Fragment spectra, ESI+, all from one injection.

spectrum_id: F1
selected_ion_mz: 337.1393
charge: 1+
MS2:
337.1382 = 10000 precursor
319.1271 = 4153
291.1311 = 1414
273.1154 = 1204
319.1644 = 1033
320.1145 = 1003
274.1070 = 1001 C15H16NO4+ (loss of CH5NO2)
301.1138 = 894
277.1185 = 880 C14H17N2O4+ (loss of C2H4O2)
292.1182 = 829 C15H18NO5+ (loss of CH3NO)
302.1016 = 754 C16H16NO5+ (loss of H2O + NH3)
275.1384 = 750 C15H19N2O3+ (loss of CH2O3)
173.0960 = 714 C12H13O+
213.0898 = 700
185.0960 = 688 C13H13O+
305.1142 = 685
157.1018 = 662 C12H13+
189.0903 = 662 C12H13O2+
217.0860 = 652 C13H13O3+
159.0808 = 626 C11H11O+
319.0851 = 626
227.1068 = 623 C15H15O2+
145.1014 = 619 C11H13+
187.1121 = 594 C13H15O+
230.1179 = 587 C14H16NO2+
201.0915 = 550 C13H13O2+
119.0857 = 541 C9H11+
291.0894 = 534
245.1182 = 532 C15H17O3+ (loss of CH4N2O3)
231.1024 = 525 C14H15O3+
259.1037 = 516
229.1222 = 509 C15H17O2+
217.1227 = 503 C14H17O2+
255.1024 = 478
163.0754 = 475 C10H11O2+
293.1497 = 474 C15H21N2O4+ (loss of CO2)
Result: Ion formula probably C16H21N2O6+. Estimated probability 0.90. RT = 3.2 min

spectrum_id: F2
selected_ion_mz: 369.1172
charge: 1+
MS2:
351.1131 = 10000
305.1045 = 8398
351.1540 = 7056
259.0963 = 6889 C15H15O4+
369.1218 = 6756 precursor
333.0959 = 5587 C17H17O7+ (loss of 2 H2O)
287.0920 = 5521 C16H15O5+ (loss of CH6O4)
323.1164 = 5221
231.1004 = 4885
287.1286 = 4563
333.1350 = 4545
245.0808 = 4128 C14H13O4+
201.0908 = 4003 C13H13O2+
215.1071 = 3950 C14H15O2+
352.1400 = 3932
189.0902 = 3897 C12H13O2+
175.0752 = 3771 C11H11O2+
217.0851 = 3751 C13H13O3+
187.0760 = 3442 C12H11O2+
334.1286 = 3310
185.0965 = 3308 C13H13O+
173.0958 = 3087 C12H13O+
352.1024 = 3060
277.1101 = 3045
334.0938 = 2966
263.0928 = 2935
243.1018 = 2891 C15H15O3+
163.0755 = 2871 C10H11O2+
213.0915 = 2844 C14H13O2+
305.1427 = 2699
315.1234 = 2696
203.1070 = 2692 C13H15O2+
315.0861 = 2672 C17H15O6+ (loss of 3 H2O)
159.0810 = 2595 C11H11O+
199.1120 = 2595 C14H15O+
337.1401 = 2535
Result: Ion formula probably C17H21O9+. Estimated probability 0.68. RT = 3.2 min

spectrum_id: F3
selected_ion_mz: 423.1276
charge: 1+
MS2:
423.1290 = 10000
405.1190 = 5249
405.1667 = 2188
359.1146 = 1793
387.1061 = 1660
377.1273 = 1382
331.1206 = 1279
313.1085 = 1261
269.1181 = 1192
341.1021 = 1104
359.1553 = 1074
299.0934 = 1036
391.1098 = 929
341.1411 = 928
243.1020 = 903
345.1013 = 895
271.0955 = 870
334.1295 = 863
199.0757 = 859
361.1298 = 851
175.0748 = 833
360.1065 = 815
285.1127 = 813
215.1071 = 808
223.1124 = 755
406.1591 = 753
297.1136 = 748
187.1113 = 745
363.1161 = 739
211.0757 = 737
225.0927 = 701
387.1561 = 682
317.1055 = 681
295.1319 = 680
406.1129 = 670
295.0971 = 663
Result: C20H23O10+; most likely C20H22O10 as [M+H]+. No structure assigned. RT = 3.2 min

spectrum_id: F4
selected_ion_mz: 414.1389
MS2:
379.1017 = 10000 C18H19O9+ (loss of H2O + NH3)
379.1400 = 10000
351.1083 = 7949 C17H19O8+ (loss of CH5NO2)
333.0972 = 7793 C17H17O7+ (loss of CH7NO3)
361.1305 = 7690
333.1340 = 6323
397.1042 = 6069
361.0895 = 5752
315.1230 = 5615
397.1508 = 5034
315.0862 = 4453 C17H15O6+ (loss of CH9NO4)
396.1290 = 4390 C18H22NO9+ (loss of H2O)
343.1179 = 3611
351.1453 = 3508
287.1288 = 3301
287.0919 = 3152 C16H15O5+
305.1021 = 3093 C16H17O6+
259.0971 = 2859 C15H15O4+
350.1254 = 2798
243.1019 = 2466 C15H15O3+
273.1129 = 2433 C16H17O4+
378.1203 = 2361
269.1175 = 2332 C17H17O3+
241.0862 = 2166 C15H13O3+
213.0909 = 2161 C14H13O2+
336.1096 = 2142
271.0963 = 2030 C16H15O4+
269.0811 = 2029 C16H13O4+
197.0965 = 2013 C14H13O+
319.1183 = 2013 C17H19O6+ (loss of CH5NO4)
332.1172 = 2009
255.1012 = 2003 C16H15O3+
261.1130 = 2001 C15H17O4+
301.1067 = 1978 C17H17O5+
289.1089 = 1957
245.0811 = 1947 C14H13O4+
Result: Composition C18H24NO10+; not identified further. Estimated probability 1.00. RT = 3.2 min

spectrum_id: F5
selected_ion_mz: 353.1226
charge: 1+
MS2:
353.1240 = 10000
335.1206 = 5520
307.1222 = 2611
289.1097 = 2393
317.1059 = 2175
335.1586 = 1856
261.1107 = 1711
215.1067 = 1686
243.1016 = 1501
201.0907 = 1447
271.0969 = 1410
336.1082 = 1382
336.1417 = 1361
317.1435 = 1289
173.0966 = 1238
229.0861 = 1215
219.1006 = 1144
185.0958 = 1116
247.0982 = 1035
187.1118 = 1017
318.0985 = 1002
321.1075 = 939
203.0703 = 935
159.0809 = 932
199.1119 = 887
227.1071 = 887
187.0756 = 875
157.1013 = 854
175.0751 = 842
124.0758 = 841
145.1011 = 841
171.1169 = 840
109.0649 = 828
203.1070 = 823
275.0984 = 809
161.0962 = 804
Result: Ion formula probably C17H21O8+. RT = 3.2 min

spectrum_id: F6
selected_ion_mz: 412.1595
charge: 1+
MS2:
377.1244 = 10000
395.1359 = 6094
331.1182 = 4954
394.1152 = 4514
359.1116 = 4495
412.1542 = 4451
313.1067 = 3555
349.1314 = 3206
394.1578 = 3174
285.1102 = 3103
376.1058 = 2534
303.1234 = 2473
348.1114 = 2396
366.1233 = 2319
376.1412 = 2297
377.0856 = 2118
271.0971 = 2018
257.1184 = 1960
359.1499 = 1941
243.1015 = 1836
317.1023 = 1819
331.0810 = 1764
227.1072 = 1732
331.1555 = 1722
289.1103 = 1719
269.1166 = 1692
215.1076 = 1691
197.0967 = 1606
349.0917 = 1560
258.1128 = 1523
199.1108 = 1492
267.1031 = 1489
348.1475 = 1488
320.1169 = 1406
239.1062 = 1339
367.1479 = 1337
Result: C19H26NO9+; most likely C19H22O9 as [M+NH4]+. No structure assigned. RT = 3.3 min

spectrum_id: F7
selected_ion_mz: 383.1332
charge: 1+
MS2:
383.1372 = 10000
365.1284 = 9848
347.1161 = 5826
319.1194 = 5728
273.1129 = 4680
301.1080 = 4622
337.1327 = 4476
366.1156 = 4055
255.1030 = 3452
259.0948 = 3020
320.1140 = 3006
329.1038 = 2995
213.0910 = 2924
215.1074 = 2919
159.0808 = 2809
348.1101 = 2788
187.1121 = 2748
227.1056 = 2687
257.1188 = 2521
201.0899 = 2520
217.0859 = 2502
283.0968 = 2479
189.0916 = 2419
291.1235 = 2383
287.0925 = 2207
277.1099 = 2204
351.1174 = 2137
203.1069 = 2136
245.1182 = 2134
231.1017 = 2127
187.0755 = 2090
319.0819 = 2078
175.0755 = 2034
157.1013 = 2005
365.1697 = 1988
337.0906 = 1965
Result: Precursor loses C2H6O to 337.0906. Fragments with one fitting formula: 157.1013 C12H13+. Formula: undetermined. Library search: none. RT = 3.3 min

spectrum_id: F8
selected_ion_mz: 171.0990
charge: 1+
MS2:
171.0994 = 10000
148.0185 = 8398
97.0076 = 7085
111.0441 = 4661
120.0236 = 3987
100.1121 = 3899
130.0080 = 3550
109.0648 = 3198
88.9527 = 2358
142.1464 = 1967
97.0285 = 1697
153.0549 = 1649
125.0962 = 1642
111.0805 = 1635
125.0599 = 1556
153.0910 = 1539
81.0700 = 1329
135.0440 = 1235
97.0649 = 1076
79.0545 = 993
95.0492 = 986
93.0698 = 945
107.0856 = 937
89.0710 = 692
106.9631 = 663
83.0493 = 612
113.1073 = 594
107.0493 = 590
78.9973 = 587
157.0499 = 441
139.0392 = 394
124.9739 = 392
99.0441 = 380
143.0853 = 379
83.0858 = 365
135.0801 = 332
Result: Fragments with one fitting formula: 125.0599 C7H9O2+, 113.1073 C6H13N2+, 111.0441 C6H7O2+, 97.0649 C6H9O+, 97.0285 C5H5O2+, 95.0492 C6H7O+. Formula: undetermined. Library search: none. RT = 3.3 min

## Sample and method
Source given for the study: environmental samples
MS platform: Q Exactive
Study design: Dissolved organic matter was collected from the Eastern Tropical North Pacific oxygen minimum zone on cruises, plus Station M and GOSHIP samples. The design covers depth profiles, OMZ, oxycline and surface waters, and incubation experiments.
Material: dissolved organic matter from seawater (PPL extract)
Extract: solid phase extraction (PPL), methanol
Method: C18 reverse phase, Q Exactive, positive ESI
Project: Lab ETNP 2017 and 2018
Tags: DOM, marine metabolomes
MassIVE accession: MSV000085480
